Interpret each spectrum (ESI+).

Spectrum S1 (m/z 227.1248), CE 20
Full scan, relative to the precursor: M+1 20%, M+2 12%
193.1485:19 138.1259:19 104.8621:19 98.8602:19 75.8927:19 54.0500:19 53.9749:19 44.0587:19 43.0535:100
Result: Best ion formula, uncertain: C12H19O4+. This scan alone may not settle the call. Much of the strong signal is not assigned to this ion. Elutes at 32 s.

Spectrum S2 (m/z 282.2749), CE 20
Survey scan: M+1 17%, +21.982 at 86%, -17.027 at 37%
253.0952:6 247.2878:6 241.2701:30 212.8720:6 162.9585:6 87.9877:6 87.0086:6 82.9205:6 64.0410:6 61.0376:7 57.0697:41[C4H9+] 45.0399:43 45.0331:100[C2H5O+]
Result: Best ion formula, uncertain: C18H36NO+. This scan alone may not settle the call. Estimated probability 0.77. Elutes at 32 s.

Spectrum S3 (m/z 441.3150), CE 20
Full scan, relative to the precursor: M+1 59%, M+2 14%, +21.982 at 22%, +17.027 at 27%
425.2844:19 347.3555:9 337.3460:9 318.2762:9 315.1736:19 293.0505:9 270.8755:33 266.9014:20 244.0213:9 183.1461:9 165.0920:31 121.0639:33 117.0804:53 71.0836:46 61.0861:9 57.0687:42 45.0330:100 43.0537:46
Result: By mass alone: 71.0836 C5H11+, 57.0687 C4H9+, 45.0330 C2H5O+, 43.0537 C3H7+. Ranked ion formulas (unconfirmed): C25H46O4P+ (score 0.09, explains 67%). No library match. Elutes at 33 s.

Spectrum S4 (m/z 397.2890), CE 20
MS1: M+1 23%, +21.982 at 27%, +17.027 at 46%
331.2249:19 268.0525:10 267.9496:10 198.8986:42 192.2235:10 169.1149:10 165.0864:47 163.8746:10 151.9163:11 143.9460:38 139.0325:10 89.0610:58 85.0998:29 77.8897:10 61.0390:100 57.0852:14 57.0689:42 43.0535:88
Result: By mass alone: 89.0610 C4H9O2+, 85.0998 C6H13+, 57.0689 C4H9+, 43.0535 C3H7+. No formula scored well. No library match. Elutes at 32 s.

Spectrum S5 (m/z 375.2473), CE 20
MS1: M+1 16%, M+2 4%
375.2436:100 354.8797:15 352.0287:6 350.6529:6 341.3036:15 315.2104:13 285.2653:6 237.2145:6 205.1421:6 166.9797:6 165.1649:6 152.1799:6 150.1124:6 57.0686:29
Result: By mass alone: 165.1649 C12H21+, 57.0686 C4H9+. No formula scored well. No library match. Elutes at 32 s.

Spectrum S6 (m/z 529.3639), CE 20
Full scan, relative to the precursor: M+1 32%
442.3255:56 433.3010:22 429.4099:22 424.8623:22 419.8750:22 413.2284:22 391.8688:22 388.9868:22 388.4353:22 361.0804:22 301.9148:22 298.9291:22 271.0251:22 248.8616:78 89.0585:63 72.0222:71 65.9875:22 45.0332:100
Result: By mass alone: 89.0585 C4H9O2+, 45.0332 C2H5O+. No formula scored well. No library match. Elutes at 32 s.

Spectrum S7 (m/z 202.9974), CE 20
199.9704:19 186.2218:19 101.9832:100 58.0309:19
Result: Likely inorganic or metal-containing ion. Estimated probability 0.65. Elutes at 32 s.

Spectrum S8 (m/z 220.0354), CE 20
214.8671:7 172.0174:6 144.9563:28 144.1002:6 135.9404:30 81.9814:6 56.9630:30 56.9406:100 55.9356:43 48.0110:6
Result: Likely inorganic or metal-containing ion. Estimated probability 0.65. Elutes at 33 s.

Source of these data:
Sample origin: Homo sapiens
Instrument: Bruker TIMS tof MS
Preparation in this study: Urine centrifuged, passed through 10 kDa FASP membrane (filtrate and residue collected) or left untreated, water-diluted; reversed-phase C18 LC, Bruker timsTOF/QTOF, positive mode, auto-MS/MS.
Extract: untreated raw urine
Material: urine
This injection: factor: Metabolite peak Area; chromatography: Reversed phase; Bruker Intensity Solo 1.8 C18-2 (2.1 × 100 mm 1.8 μm 90 Å); sample source: Urine
Study: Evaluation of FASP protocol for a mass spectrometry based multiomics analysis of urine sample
